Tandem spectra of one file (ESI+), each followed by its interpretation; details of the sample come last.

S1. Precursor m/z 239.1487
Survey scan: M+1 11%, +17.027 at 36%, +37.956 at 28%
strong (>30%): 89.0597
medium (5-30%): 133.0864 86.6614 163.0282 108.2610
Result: C10H23O6+; most likely C10H22O6 as [M+H]+. No structure assigned. Observed at 348 s. Collision energy 50.
Annotated peaks: 89.0597 C4H9O2+; 133.0864 C6H13O3+
Possible structures for C10H22O6 [M+H]+ (probability): pentaethylene glycol, OCCOCCOCCOCCOCCO 0.48; COCC(O)COCCOCCOCCO 0.03; none of these 0.49

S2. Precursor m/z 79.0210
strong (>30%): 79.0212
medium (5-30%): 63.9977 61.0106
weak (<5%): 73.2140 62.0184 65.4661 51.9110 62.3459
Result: [M+H]+ of C2H6OS, probably Dimethyl sulfoxide, C[S+](C)[O-]. Observed at 352 s. Collision energy 50.
Annotated peaks: 61.0106 C2H5S+ loss of H2O; 79.0212 precursor
Possible structures for C2H6OS [M+H]+ (probability): Dimethyl sulfoxide, C[S+](C)[O-] 0.90; none of these 0.10

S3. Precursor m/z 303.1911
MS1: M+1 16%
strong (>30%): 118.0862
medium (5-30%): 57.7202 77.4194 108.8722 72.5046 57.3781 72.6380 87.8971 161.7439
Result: Ion formula probably C14H27N2O5+. Observed at 349 s. Collision energy 50.
Annotated peaks: 118.0862 C5H12NO2+

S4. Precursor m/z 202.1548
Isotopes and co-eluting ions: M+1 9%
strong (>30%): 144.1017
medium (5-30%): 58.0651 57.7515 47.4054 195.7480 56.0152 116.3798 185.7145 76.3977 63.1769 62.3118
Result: Ion formula C9H20N3O2+; adduct and structure open. Observed at 349 s. Collision energy 50.
Annotated peaks: 58.0651 C3H8N+; 144.1017 C7H14NO2+ loss of C2H6N2

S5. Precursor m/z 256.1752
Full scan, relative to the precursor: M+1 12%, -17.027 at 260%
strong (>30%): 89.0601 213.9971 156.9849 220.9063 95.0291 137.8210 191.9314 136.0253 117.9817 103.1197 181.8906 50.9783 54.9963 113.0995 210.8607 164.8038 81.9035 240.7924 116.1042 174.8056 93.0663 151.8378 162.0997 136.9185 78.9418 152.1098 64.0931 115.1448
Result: Ion formula C10H26NO6+; adduct and structure open. This ion alone may not settle the call. Much of the strong signal is not assigned to this ion. Observed at 350 s. Collision energy 50.

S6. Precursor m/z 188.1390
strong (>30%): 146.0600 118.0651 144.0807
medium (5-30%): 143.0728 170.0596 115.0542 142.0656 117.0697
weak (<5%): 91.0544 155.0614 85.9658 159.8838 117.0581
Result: No formula scored well. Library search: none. The spectrum may be mixed. Observed at 351 s. Collision energy 50.

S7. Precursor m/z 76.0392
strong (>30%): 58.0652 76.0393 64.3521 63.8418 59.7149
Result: Ion formula C2H6NO2+; adduct and structure open. This scan alone may not settle the call. Much of the strong signal is not assigned to this ion. Observed at 348 s. Collision energy 50.

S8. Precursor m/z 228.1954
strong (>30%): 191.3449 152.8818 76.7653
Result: Ion formula C13H26NO2+; adduct and structure open. This scan alone may not settle the call. The spectrum may be mixed. Observed at 351 s. Collision energy 50.

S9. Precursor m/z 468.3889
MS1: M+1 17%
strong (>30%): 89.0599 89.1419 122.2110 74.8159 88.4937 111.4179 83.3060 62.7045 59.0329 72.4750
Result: Ion formula probably C24H54NO7+. This scan alone may not settle the call. Much of the strong signal is not assigned to this ion. Observed at 351 s. Collision energy 50.

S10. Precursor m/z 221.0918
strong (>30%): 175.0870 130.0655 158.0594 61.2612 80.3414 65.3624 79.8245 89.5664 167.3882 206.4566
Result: Tentatively Oxindolylalanine, NC(CC1C(=O)Nc2ccccc21)C(=O)O (C11H12N2O3, [M+H]+). Much of the strong signal is not assigned to this ion. Observed at 350 s. Collision energy 50.

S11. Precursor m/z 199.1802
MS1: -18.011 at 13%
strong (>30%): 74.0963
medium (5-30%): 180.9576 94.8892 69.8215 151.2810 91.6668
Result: C11H23N2O+; most likely C11H22N2O as [M+H]+. No structure assigned. Much of the strong signal is not assigned to this ion. Observed at 349 s. Collision energy 50.

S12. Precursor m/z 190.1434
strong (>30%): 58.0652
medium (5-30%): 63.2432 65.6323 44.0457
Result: C9H20NO3+; most likely C9H19NO3 as [M+H]+. No structure assigned. This scan alone may not settle the call. The spectrum may be mixed. Observed at 351 s. Collision energy 50.
Annotated peaks: 58.0652 C3H8N+

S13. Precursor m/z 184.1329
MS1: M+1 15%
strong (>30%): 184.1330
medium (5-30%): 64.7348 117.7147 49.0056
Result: Ion formula probably C10H18NO2+. This scan alone may not settle the call. Observed at 349 s. Collision energy 50.

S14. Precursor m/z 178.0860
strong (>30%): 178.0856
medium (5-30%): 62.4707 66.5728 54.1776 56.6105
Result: Ion formula probably C10H12NO2+. This scan alone may not settle the call. Observed at 350 s. Collision energy 50.

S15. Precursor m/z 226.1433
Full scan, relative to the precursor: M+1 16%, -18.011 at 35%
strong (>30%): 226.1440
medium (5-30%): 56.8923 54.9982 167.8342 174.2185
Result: Ion formula probably C12H20NO3+. Observed at 351 s. Collision energy 50.

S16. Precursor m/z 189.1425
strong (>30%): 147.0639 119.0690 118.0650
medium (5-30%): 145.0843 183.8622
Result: Likely siloxane background ion. The spectrum may be mixed. Observed at 347 s. Collision energy 50.

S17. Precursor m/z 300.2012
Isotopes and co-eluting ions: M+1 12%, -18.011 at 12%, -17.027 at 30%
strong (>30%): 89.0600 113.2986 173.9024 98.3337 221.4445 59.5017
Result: Ion formula probably C12H30NO7+. This ion alone may not settle the call. Much of the strong signal is not assigned to this ion. Observed at 350 s. Collision energy 50.

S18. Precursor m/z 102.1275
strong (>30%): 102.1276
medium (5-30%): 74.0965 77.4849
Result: [M+H]+ of C6H15N, probably Triethylamine, CCN(CC)CC. Class: Organonitrogen compounds. This scan alone may not settle the call. Observed at 351 s. Collision energy 50.
Annotated peaks: 74.0965 C4H12N+ loss of C2H4; 102.1276 precursor
Possible structures for C6H15N [M+H]+ (probability): Triethylamine, CCN(CC)CC 0.72; none of these 0.28

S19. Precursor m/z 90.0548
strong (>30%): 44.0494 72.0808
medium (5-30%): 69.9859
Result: C3H8NO2+; most likely C3H7NO2 as [M+H]+. No structure assigned. Observed at 350 s. Collision energy 50.
Annotated peaks: 44.0494 C2H6N+ loss of CH2O2
Possible structures for C3H7NO2 [M+H]+ (probability): beta-Alanine, NCCC(=O)O 0.14; Alanine, CC(N)C(=O)O 0.04; Sarcosine, CNCC(=O)O 0.04; none of these 0.78

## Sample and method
Organism or sample type: Homo sapiens (uninfected)
Mass spectrometer: Thermo Orbitrap Exploris 240
Material: red blood cells
Time: 12 h
Health: uninfected
Treatment: vehicle (DMSO)
Run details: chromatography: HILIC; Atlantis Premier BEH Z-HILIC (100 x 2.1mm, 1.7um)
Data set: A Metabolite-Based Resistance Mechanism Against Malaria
